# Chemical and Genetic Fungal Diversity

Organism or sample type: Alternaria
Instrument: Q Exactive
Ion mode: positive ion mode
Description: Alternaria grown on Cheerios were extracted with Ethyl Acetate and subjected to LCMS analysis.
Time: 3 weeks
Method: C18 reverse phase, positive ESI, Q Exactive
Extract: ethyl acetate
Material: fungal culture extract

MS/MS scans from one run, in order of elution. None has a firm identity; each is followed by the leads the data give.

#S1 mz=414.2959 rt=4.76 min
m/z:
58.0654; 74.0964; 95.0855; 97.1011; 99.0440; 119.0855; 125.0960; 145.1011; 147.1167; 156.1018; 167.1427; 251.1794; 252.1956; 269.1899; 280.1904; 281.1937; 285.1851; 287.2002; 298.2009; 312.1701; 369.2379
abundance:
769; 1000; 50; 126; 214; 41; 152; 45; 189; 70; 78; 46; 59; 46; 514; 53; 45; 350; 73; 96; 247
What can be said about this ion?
Ranked ion formulas (unconfirmed): C21H40N3O5+ (96% of fragment height). Losses from the precursor: C2H7N to 369.2379. Fragments with one fitting formula: 167.1427 C11H19O+, 156.1018 C8H14NO2+, 147.1167 C11H15+, 125.0960 C8H13O+, 99.0440 C5H7O2+, 97.1011 C7H13+, 74.0964 C4H12N+, 58.0654 C3H8N+.

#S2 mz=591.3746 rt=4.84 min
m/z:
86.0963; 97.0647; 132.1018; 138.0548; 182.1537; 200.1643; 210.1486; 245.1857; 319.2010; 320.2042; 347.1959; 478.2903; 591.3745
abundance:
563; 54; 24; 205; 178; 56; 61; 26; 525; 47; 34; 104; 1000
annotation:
C5H12N+; C6H9O+; C6H14NO2+; C7H8NO2+; C11H20NO+; C11H22NO2+; C12H20NO2+; C12H25N2O3+; C18H27N2O3+; -; C19H27N2O4+; C25H40N3O6+; precursor
What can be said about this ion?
Ion C31H51N4O7+, likely [M+H]+ of C31H50N4O7; structure open. Confidence 0.76.

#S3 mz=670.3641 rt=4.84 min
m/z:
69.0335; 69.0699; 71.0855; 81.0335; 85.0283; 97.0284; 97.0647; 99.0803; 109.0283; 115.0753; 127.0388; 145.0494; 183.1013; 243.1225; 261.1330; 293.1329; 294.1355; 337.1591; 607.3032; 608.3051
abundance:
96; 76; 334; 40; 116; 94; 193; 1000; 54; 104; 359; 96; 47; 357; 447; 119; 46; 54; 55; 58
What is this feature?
Fragments with one fitting formula: 145.0494 C6H9O4+, 127.0388 C6H7O3+, 115.0753 C6H11O2+, 109.0283 C6H5O2+, 99.0803 C6H11O+, 97.0647 C6H9O+, 97.0284 C5H5O2+, 85.0283 C4H5O2+, 71.0855 C5H11+, 69.0699 C5H9+, 69.0335 C4H5O+.

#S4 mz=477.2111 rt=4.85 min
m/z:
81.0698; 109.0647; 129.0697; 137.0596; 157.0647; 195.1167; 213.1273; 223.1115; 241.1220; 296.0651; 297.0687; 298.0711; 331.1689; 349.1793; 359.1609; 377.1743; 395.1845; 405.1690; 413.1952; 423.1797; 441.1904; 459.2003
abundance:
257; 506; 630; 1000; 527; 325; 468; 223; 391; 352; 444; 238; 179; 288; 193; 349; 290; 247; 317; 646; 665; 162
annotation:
C6H9+; C7H9O+; C10H9+; C8H9O2+; C11H9O+; C15H15+; C15H17O+; C16H15O+; C16H17O2+; -; -; -; C23H23O2+; C23H25O3+; -; C24H25O4+; C24H27O5+ (loss of CH6O4); C25H25O5+ (loss of H8O4); C24H29O6+ (loss of CH2O2 + H2O); C25H27O6+ (loss of 3 H2O); C25H29O7+ (loss of 2 H2O); C25H31O8+ (loss of H2O)
What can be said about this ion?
Ion C25H33O9+, likely [M+H]+ of C25H32O9; structure open. Confidence 0.84.

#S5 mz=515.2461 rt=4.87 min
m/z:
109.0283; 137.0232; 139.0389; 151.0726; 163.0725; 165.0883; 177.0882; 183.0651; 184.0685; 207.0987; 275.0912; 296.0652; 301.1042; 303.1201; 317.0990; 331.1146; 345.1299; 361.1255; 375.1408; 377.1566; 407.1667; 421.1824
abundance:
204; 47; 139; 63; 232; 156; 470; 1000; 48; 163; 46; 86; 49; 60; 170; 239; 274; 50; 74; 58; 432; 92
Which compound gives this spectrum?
Fragments with one fitting formula: 139.0389 C7H7O3+, 109.0283 C6H5O2+.

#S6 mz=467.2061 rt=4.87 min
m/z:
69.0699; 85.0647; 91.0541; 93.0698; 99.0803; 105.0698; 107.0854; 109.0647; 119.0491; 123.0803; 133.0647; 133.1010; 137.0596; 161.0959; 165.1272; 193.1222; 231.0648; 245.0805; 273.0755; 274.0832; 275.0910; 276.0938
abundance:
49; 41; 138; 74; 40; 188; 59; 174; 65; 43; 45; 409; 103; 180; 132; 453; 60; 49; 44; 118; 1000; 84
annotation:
C5H9+; C5H9O+; C7H7+; C7H9+; C6H11O+; C8H9+; C8H11+; C7H9O+; C8H7O+; C8H11O+; C9H9O+; C10H13+; C8H9O2+; C11H13O+; C11H17O+; C12H17O2+; C13H11O4+; C14H13O4+; C15H13O5+; C15H14O5+•; C15H15O5+; -
What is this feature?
Best ion formula, uncertain: C27H31O7+. Confidence 0.77.

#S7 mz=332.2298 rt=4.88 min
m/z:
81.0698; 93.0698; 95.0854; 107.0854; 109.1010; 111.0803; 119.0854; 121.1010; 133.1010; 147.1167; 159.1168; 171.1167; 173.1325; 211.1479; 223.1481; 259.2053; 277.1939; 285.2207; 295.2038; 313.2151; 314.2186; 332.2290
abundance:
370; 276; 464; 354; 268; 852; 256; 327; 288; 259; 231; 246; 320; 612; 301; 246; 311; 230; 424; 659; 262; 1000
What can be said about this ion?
Best ion formula, uncertain: C21H31O3+. What was isolated is the M+1 isotope of that ion. Confidence 0.81.

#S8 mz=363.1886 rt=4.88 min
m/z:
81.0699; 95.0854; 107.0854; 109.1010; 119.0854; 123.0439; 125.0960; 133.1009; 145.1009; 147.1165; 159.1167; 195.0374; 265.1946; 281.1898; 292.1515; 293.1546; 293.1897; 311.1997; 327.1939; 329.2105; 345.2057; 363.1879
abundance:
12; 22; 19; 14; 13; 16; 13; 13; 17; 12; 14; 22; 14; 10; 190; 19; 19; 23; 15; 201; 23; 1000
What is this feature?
Ion formula C17H28N2NaO5+; adduct and structure open. A better scan would help confirm this.

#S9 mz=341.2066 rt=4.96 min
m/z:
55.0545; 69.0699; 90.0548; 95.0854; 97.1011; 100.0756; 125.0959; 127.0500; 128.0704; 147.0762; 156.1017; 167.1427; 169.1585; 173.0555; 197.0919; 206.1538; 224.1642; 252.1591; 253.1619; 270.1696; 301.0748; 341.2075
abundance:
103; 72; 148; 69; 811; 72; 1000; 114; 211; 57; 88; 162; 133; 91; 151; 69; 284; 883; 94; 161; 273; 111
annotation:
C4H7+; C5H9+; C3H8NO2+; C7H11+; C7H13+; C5H10NO+; C8H13O+; C5H7N2O2+; C6H10NO2+; C5H11N2O3+; C8H14NO2+; C11H19O+; C11H21O+; C6H9N2O4+; C9H13N2O3+; C13H20NO+; C13H22NO2+; C14H22NO3+ (loss of C3H7NO2); -; C14H24NO4+ (loss of C3H5NO); -; precursor
Which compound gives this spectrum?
Best ion formula, uncertain: C17H29N2O5+. Confidence 0.81.

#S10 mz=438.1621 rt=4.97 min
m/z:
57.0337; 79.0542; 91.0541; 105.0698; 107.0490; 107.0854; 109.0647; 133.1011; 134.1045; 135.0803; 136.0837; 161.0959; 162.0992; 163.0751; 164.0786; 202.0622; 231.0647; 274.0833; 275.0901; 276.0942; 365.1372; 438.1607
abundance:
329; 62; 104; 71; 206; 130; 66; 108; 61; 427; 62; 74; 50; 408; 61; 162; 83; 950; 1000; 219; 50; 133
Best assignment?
Fragments with one fitting formula: 135.0803 C9H11O+, 133.1011 C10H13+, 109.0647 C7H9O+, 107.0854 C8H11+, 107.0490 C7H7O+, 105.0698 C8H9+, 91.0541 C7H7+, 79.0542 C6H7+, 57.0337 C3H5O+.

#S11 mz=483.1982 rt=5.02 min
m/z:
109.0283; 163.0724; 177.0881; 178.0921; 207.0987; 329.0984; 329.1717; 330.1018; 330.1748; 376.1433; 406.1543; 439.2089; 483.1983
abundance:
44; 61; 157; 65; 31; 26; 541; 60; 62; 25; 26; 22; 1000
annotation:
C6H5O2+; C8H12NaO2+; C9H14NaO2+; -; C10H16NaO3+; C16H18NaO6+; C18H26NaO4+; -; -; -; -; C24H32NaO6+ (loss of CO2); precursor
What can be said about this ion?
Ion C25H32NaO8+, likely [M+Na]+ of C25H32O8; structure open. A better scan would help confirm this. Confidence 0.92.

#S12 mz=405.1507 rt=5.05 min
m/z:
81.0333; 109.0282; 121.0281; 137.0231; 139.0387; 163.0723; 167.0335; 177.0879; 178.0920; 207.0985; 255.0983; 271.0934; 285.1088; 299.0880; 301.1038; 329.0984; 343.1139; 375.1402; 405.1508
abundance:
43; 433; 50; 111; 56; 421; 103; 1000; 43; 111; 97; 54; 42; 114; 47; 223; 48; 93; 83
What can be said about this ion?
Ranked ion formulas (unconfirmed): C19H26NaO8+ (94% of fragment height). Fragments with one fitting formula: 139.0387 C7H7O3+, 109.0282 C6H5O2+.

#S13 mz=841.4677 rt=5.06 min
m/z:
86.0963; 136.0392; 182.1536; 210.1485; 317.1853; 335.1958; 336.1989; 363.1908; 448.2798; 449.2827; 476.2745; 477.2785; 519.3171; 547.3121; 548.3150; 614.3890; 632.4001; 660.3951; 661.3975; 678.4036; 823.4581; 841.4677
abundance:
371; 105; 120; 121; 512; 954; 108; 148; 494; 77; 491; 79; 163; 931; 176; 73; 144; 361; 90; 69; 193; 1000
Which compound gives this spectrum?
Losses from the precursor: H2O to 823.4581. Fragments with one fitting formula: 86.0963 C5H12N+. Possible markers: 86.0963 (leucine or isoleucine immonium).

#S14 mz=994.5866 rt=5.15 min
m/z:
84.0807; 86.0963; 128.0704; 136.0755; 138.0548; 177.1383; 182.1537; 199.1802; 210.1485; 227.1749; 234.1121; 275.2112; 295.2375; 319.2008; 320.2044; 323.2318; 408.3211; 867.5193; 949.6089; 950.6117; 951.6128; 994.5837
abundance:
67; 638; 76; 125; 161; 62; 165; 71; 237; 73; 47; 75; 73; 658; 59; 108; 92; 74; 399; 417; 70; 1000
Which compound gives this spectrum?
Best ion formula, uncertain: C56H84NO14+. This ion alone may not settle the call.

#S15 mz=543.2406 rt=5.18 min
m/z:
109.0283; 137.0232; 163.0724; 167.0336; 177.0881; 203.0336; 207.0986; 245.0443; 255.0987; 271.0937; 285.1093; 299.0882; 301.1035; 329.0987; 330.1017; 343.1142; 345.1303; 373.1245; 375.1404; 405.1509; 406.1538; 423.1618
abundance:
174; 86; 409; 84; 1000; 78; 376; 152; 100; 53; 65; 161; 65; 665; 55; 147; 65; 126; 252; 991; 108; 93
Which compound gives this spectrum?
Fragments with one fitting formula: 109.0283 C6H5O2+.

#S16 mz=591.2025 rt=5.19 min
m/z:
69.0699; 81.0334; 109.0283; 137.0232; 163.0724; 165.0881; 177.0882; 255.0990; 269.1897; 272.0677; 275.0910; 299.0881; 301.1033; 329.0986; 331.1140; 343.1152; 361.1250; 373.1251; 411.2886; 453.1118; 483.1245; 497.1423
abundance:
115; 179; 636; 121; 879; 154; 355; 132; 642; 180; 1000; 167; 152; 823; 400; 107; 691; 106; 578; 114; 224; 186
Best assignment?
Fragments with one fitting formula: 109.0283 C6H5O2+, 81.0334 C5H5O+, 69.0699 C5H9+.

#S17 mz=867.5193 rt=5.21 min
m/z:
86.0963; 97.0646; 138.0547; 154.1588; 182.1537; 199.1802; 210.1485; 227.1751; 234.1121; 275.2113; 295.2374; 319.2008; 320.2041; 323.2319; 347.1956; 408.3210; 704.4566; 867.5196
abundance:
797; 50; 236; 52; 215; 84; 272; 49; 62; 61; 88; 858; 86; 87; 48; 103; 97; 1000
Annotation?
Fragments with one fitting formula: 154.1588 C10H20N+, 138.0547 C7H8NO2+, 97.0646 C6H9O+, 86.0963 C5H12N+. Possible markers: 86.0963 (leucine or isoleucine immonium).

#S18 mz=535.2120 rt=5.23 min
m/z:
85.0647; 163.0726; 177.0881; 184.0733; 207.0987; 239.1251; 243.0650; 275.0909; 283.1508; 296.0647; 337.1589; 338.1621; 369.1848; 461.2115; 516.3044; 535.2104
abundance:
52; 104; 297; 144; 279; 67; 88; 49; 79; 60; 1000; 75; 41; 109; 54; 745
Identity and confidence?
Losses from the precursor: C2H2O3 to 461.2115. Fragments with one fitting formula: 85.0647 C5H9O+.

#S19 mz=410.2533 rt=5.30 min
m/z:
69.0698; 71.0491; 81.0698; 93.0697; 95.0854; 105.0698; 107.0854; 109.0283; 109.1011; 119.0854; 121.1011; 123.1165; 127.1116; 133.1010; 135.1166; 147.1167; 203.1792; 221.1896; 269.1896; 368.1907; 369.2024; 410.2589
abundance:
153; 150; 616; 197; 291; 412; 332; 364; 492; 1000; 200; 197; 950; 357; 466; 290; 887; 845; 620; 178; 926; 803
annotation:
C5H9+; C4H7O+; C6H9+; C7H9+; C7H11+; C8H9+; C8H11+; C6H5O2+; C8H13+; C9H11+; C9H13+; C9H15+; C8H15O+; C10H13+; C10H15+; C11H15+; C15H23+; C15H25O+; C19H25O+; -; -; -
What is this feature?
Ion C22H36NO6+, likely [M+NH4]+ of C22H32O6; structure open. Likely class: Prenol lipids. Confidence 0.87.

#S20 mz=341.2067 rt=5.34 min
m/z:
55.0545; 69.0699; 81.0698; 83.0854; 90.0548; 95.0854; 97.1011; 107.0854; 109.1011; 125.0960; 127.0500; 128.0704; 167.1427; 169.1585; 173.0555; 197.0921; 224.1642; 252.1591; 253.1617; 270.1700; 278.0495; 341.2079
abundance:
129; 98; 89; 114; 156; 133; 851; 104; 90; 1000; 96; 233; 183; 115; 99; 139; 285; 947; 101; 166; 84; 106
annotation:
C4H7+; C5H9+; C6H9+; C6H11+; C3H8NO2+; C7H11+; C7H13+; C8H11+; C8H13+; C8H13O+; C5H7N2O2+; C6H10NO2+; C11H19O+; C11H21O+; C6H9N2O4+; C9H13N2O3+; C13H22NO2+; C14H22NO3+ (loss of C3H7NO2); -; C14H24NO4+ (loss of C3H5NO); -; precursor
Which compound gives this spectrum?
Best ion formula, uncertain: C17H29N2O5+. Confidence 0.81.

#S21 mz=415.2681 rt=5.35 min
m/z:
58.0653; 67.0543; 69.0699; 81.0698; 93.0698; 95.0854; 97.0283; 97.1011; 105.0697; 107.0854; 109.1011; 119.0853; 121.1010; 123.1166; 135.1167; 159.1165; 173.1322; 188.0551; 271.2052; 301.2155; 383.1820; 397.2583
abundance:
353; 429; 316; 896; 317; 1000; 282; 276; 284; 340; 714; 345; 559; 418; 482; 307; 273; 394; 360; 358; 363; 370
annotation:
-; C5H7+; C5H9+; C6H9+; C7H9+; C7H11+; C5H5O2+; C7H13+; C8H9+; C8H11+; C8H13+; C9H11+; C9H13+; C9H15+; C10H15+; C12H15+; C13H17+; -; C19H27O+; C20H29O2+; -; C22H37O6+ (loss of H2O)
Best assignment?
Ion C22H39O7+, likely [M+H]+ of C22H38O7; structure open. Confidence 0.80.

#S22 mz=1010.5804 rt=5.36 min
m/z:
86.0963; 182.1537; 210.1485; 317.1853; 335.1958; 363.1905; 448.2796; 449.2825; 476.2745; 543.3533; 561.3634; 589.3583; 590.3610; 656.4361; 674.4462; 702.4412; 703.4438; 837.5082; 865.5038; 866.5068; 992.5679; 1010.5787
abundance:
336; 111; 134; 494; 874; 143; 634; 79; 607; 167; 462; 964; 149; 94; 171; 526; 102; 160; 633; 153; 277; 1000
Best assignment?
Losses from the precursor: H2O to 992.5679. Fragments with one fitting formula: 86.0963 C5H12N+. Possible markers: 86.0963 (leucine or isoleucine immonium).
